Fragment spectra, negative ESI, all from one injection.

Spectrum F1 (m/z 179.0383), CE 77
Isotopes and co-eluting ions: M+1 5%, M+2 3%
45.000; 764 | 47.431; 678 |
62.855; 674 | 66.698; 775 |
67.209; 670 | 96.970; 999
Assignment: Tentative composition C6H11O4S-. A better scan would help confirm this. Much of the strong signal is not assigned to this ion. tR 825 s.

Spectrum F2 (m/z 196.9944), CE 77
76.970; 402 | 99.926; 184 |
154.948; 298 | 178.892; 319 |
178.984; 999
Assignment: Reads as inorganic or metal-containing ion. (p = 0.80). tR 825 s.

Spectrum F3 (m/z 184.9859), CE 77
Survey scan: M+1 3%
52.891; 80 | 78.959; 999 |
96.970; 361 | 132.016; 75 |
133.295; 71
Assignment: Likely formula C3H7O7P ([M-H]-, ion C3H6O7P-). (p = 0.87). tR 827 s.
Possible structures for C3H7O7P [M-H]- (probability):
  0.48 3-phosphoglyceric acid, O=C(O)C(O)COP(=O)(O)O
  0.25 2-phosphoglyceric acid, O=C(O)C(CO)OP(=O)(O)O
  0.27 other
Assigned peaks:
  78.959: O3P-
  96.970: H2O4P- (loss of C3H4O3)

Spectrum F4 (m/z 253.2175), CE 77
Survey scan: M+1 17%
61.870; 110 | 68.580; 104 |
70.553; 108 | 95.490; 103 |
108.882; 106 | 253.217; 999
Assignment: Tentative composition C16H29O2-. A better scan would help confirm this. tR 827 s.

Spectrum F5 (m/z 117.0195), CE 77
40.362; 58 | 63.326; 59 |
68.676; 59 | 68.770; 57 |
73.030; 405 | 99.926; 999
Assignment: Ion formula C4H5O4-; adduct and structure open. The spectrum may be mixed. tR 827 s.

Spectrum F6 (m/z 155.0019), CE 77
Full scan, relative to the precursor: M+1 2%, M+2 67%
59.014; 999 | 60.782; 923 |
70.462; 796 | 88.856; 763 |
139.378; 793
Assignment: Ion formula C3H7O5S-; adduct and structure open. A better scan would help confirm this. tR 828 s.

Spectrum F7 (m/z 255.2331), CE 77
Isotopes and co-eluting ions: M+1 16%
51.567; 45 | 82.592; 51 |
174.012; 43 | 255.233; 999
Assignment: Ion formula C16H31O2-; adduct and structure open. A better scan would help confirm this. tR 828 s.

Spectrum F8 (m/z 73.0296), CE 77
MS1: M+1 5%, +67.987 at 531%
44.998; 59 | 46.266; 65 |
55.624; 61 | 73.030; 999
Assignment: Tentative composition C3H5O2-. A better scan would help confirm this. tR 828 s.

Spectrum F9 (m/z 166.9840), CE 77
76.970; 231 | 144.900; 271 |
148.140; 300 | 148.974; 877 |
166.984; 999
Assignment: Reads as inorganic or metal-containing ion. (p = 0.65). tR 828 s.

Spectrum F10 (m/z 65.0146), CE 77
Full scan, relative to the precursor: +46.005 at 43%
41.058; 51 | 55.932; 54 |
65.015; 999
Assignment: Ion formula C3HN2-; adduct and structure open. A better scan would help confirm this. tR 828 s.

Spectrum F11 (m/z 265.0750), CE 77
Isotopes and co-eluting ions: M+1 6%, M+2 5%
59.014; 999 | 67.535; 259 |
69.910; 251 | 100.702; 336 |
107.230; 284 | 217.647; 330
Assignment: Ion formula C10H17O6S-; adduct and structure open. A better scan would help confirm this. Much of the strong signal is not assigned to this ion. tR 829 s.

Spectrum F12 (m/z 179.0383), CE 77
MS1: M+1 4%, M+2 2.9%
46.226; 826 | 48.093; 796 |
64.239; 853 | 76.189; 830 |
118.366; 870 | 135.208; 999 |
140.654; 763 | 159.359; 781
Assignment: Tentative composition C6H11O4S-. A better scan would help confirm this. Much of the strong signal is not assigned to this ion. tR 829 s.

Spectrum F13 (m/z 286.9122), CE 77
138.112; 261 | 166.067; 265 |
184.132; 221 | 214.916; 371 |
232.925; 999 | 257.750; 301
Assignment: Reads as inorganic or metal-containing ion. (p = 0.80). tR 829 s.

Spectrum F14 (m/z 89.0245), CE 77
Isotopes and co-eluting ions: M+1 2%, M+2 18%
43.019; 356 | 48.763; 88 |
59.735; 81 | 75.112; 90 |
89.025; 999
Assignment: Ion formula C3H5O3-; adduct and structure open. A better scan would help confirm this. (p = 0.98). tR 830 s.
Assigned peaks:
  43.019: C2H3O- (loss of CH2O2)
  89.025: precursor

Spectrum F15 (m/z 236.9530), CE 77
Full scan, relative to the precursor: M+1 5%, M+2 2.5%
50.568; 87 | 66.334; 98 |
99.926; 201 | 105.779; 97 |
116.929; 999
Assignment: Reads as inorganic or metal-containing ion. A better scan would help confirm this. (p = 0.78). tR 830 s.

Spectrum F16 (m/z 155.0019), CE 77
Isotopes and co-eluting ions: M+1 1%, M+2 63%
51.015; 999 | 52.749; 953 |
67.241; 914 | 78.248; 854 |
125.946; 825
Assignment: Tentative composition C3H7O5S-. A better scan would help confirm this. Much of the strong signal is not assigned to this ion. tR 831 s.

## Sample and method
Organism: Escherichia coli
Mass spectrometer: Thermo Orbitrap Exploris 240
Time: 4 h
Material: bacterial cell pellet
Strain: clinical isolate
Dose: 4x MIC
Title: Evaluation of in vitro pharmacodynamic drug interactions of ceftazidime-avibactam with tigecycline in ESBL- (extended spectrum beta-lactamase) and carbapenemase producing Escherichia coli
